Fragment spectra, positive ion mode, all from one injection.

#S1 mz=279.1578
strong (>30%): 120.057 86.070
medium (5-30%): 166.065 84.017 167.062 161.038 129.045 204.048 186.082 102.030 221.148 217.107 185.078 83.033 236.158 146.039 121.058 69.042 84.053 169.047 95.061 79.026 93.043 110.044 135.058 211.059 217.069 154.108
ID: Small ions: 154.108 C6H12N5+, 129.045 C8H5N2+. It comes off at 162 s.

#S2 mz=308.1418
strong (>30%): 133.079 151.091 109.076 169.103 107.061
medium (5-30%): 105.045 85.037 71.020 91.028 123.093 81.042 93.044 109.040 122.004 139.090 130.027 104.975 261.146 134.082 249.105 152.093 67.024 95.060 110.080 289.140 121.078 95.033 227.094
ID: Small ions: 109.076 C6H9N2+, 109.040 C5H5N2O+, 107.061 C6H7N2+, 105.045 C6H5N2+, 95.060 C5H7N2+, 91.028 C5H3N2+. It comes off at 158 s.

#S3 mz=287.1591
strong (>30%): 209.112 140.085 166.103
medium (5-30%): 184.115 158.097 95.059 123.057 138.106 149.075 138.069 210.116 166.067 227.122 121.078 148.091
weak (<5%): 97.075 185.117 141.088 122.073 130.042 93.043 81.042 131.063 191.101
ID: Neutral losses: C6H6 to 209.112. Small ions: 158.097 C11H12N+. It comes off at 160 s.

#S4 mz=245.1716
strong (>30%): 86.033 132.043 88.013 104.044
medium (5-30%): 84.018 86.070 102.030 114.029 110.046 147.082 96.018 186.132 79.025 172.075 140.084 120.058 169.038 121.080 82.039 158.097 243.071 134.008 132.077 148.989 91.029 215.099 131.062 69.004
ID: Small ions: 82.039 C3H4N3+. It comes off at 153 s.

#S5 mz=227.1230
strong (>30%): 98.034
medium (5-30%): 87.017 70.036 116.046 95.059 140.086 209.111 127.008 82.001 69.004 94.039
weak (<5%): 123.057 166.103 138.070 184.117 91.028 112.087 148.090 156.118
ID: Small ions: 98.034 C3H4N3O+, 94.039 C4H4N3+. It comes off at 165 s.

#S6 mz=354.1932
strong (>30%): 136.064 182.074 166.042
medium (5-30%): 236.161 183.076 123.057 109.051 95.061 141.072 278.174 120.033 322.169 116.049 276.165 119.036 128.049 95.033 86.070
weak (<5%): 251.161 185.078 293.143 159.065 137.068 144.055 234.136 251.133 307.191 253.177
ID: Small ions: 128.049 C9H6N+, 95.061 C5H7N2+. It comes off at 127 s.

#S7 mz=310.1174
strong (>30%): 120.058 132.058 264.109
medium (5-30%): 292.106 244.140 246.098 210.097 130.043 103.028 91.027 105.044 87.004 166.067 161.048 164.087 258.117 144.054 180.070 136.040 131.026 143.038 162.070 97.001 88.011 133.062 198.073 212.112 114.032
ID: Neutral losses: H2O to 292.106. Small ions: 105.044 C6H5N2+. It comes off at 36 s.

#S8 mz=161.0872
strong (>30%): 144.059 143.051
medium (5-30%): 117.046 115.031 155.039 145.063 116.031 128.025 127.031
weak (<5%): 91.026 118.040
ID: Likely calcium adduct ion: CaC6H17O2+. It comes off at 80 s.

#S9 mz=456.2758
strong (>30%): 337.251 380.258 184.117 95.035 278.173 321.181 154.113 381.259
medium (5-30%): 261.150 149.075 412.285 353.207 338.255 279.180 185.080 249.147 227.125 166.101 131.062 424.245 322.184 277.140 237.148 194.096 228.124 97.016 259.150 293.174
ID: Neutral losses: CO2 to 412.285. Small ions: 95.035 C3H3N4+. It comes off at 86 s.

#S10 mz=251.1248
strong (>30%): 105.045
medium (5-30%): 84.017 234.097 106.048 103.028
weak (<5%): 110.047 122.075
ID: Candidate ion formulas, none certain: C9H19N2O6+ 0.21; C10H23N2OS2+ 0.14. Neutral losses: NH3 to 234.097. Small ions: 105.045 C6H5N2+. It comes off at 132 s.

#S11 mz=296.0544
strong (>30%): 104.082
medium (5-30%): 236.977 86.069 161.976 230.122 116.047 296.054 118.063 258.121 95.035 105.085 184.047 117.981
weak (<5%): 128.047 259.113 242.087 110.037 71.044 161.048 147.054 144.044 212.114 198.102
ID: Small ions: 104.082 C3H10N3O+, 95.035 C3H3N4+. It comes off at 16 s.

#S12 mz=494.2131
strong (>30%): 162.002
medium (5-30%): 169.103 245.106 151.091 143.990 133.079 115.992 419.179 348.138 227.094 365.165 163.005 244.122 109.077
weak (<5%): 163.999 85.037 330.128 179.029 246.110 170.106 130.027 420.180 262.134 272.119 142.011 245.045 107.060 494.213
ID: Neutral losses: C2H5NO2 to 419.179. Small ions: 109.077 C6H9N2+. It comes off at 166 s.

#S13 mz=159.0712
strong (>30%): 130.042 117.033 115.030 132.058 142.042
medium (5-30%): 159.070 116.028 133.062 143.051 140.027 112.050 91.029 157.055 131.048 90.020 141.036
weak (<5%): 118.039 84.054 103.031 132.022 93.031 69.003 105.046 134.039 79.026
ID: Not annotated. It comes off at 44 s.

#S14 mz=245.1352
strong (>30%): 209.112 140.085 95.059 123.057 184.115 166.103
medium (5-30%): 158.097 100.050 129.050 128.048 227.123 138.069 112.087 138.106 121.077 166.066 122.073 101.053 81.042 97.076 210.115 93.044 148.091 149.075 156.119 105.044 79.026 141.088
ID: Neutral losses: H2O to 227.123. Small ions: 105.044 C6H5N2+, 100.050 C3H6N3O+, 97.076 C5H9N2+. It comes off at 165 s.

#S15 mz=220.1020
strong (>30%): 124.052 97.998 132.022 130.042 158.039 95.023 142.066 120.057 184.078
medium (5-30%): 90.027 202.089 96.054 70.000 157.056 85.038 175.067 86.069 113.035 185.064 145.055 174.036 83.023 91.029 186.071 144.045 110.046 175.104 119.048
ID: Neutral losses: H2O + NH3 to 185.064. It comes off at 34 s.

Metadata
Sample origin: Lycoperdon nigrescens
MS platform: impact HD
This injection: extract: methanol; material: mushroom fruiting body tissue; setting: wild collected, mushroom festival, rural
Project: Mount Pisgah Mushrooms 2019 Samples
Repository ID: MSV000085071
